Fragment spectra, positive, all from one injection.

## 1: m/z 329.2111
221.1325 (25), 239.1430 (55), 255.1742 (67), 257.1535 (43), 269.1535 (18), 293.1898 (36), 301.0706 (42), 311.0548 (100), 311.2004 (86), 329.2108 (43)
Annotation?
The ion is C21H29O3+. tR 1764 s.
Annotated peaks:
  239.1430: C17H19O+ (loss of C4H10O2)
  255.1742: C18H23O+ (loss of C3H6O2)
  257.1535: C17H21O2+ (loss of C4H8O)
  269.1535: C18H21O2+ (loss of C3H8O)
  293.1898: C21H25O+ (loss of 2 H2O)
  311.2004: C21H27O2+ (loss of H2O)
  329.2108: C21H29O3+ (precursor)

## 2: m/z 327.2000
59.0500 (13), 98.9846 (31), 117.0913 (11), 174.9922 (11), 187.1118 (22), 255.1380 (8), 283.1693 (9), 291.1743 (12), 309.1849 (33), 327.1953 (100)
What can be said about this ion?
Low-mass fragments fit 117.0913 C6H13O2+, 59.0500 C3H7O+. tR 1765 s.

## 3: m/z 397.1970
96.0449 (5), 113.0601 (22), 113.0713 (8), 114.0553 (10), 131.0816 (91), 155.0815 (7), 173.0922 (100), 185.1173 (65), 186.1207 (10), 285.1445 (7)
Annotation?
Candidate ion formulas, none certain: C19H29N2O7+ 0.54. Assuming C19H29N2O7+: fragment formulas: 285.1445 C13H21N2O5+, 185.1173 C10H17O3+, 173.0922 C7H13N2O3+, 155.0815 C7H11N2O2+, 131.0816 C5H11N2O2+, 114.0553 C5H8NO2+, 113.0713 C5H9N2O+, 113.0601 C6H9O2+, 96.0449 C5H6NO+. tR 1766 s.

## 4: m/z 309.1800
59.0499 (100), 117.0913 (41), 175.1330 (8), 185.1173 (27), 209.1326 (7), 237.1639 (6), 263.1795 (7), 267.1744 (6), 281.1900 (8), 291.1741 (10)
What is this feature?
Low-mass fragments fit 117.0913 C6H13O2+, 59.0499 C3H7O+. Candidate ion formulas, none certain: C16H25N2O4+ 0.14. tR 1767 s.

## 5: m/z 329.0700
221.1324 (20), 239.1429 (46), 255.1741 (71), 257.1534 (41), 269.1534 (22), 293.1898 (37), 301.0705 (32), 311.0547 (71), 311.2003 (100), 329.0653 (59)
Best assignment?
No confident match or formula. tR 1769 s.

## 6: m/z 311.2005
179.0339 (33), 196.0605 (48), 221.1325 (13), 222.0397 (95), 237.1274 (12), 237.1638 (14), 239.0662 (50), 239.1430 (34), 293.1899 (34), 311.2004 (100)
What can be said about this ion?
The ion is C21H27O2+. tR 1772 s.

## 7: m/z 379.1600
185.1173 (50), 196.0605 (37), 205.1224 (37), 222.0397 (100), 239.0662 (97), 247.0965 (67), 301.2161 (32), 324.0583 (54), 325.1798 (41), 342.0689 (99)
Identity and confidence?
Probably not a sample metabolite as such: calcium adduct ion, CaC17H29N3O2S+. tR 1775 s.

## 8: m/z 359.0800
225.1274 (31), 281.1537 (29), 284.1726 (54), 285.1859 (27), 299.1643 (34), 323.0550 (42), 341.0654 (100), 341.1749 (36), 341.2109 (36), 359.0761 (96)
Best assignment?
Probably not a sample metabolite as such: calcium adduct ion, CaC14H22NO5Cl+. tR 1779 s.

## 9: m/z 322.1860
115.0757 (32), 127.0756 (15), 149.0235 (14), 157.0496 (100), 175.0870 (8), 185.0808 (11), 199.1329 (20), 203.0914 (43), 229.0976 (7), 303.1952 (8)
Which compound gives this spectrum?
C14H28NO7+; most likely C14H24O7 as [M+NH4]+. No structure assigned. A better scan would help confirm this. tR 1780 s.
Chance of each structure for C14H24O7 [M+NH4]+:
  0.14 CCCCOC(=O)CC(O)(CC(=O)OCC)C(=O)OCC
  0.06 triethyl 2-ethoxypropane-1,2,3-tricarboxylate, CCOC(=O)CC(CC(=O)OCC)(OCC)C(=O)OCC
  0.04 diethyl 2-(diethoxymethyl)-3-formylbutanedioate, CCOC(=O)C(C=O)C(C(=O)OCC)C(OCC)OCC
  0.76 other
Annotated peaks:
  115.0757: C6H11O2+
  127.0756: C7H11O2+
  149.0235: C8H5O3+
  157.0496: C7H9O4+
  199.1329: C11H19O3+
  203.0914: C9H15O5+

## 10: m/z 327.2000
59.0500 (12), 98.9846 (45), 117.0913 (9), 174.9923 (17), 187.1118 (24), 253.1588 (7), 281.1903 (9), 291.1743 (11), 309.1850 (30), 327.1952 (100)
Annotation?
Low-mass fragments fit 117.0913 C6H13O2+, 59.0500 C3H7O+. tR 1781 s.

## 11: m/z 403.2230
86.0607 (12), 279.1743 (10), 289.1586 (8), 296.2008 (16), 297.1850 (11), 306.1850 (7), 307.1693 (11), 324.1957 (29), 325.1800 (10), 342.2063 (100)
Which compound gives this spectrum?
Best ion formula, uncertain: C22H31N2O5+. tR 1782 s.
Annotated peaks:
  86.0607: C4H8NO+
  279.1743: C20H23O+
  289.1586: C21H21O+
  296.2008: C20H26NO+
  297.1850: C20H25O2+
  306.1850: C21H24NO+ (loss of CH7NO4)
  307.1693: C21H23O2+ (loss of CH8N2O3)
  324.1957: C21H26NO2+ (loss of CH5NO3)
  325.1800: C21H25O3+ (loss of CH6N2O2)
  342.2063: C21H28NO3+ (loss of CH3NO2)

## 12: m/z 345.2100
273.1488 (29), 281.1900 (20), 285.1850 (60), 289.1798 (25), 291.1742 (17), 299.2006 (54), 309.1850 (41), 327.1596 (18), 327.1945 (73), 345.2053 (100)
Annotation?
Probably not a sample metabolite as such: calcium adduct ion, CaC17H36NOCl+. tR 1784 s.

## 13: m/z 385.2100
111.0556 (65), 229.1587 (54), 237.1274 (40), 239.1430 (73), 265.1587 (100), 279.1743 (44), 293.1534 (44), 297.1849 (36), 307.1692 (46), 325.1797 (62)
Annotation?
Probably not a sample metabolite as such: calcium adduct ion, CaC14H34N4O4Na+. tR 1787 s.

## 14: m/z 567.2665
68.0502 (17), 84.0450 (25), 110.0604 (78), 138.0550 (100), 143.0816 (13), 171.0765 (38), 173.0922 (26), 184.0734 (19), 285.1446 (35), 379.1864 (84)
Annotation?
Low-mass fragments fit 173.0922 C7H13N2O3+, 171.0765 C7H11N2O3+, 143.0816 C6H11N2O2+, 110.0604 C6H8NO+, 84.0450 C4H6NO+, 68.0502 C4H6N+. Possible markers: 84.0450 (glutamate or glutamine fragment). tR 1790 s.

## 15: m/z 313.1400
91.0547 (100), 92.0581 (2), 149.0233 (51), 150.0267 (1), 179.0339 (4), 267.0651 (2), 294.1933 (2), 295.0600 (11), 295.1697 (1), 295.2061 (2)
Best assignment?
Best ion formula, uncertain: C14H21N2O6+. Another ion of the same compound would help confirm this. tR 1791 s.
Annotated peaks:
  91.0547: C7H7+
  149.0233: C8H5O3+

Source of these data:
Source: Aspergillus nidulans
MS platform: Q Exactive
Preparation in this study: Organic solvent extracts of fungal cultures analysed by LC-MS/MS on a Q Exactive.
This injection: strain: FGSC A4; genotype: wild type; extract: organic solvent extract
Dataset: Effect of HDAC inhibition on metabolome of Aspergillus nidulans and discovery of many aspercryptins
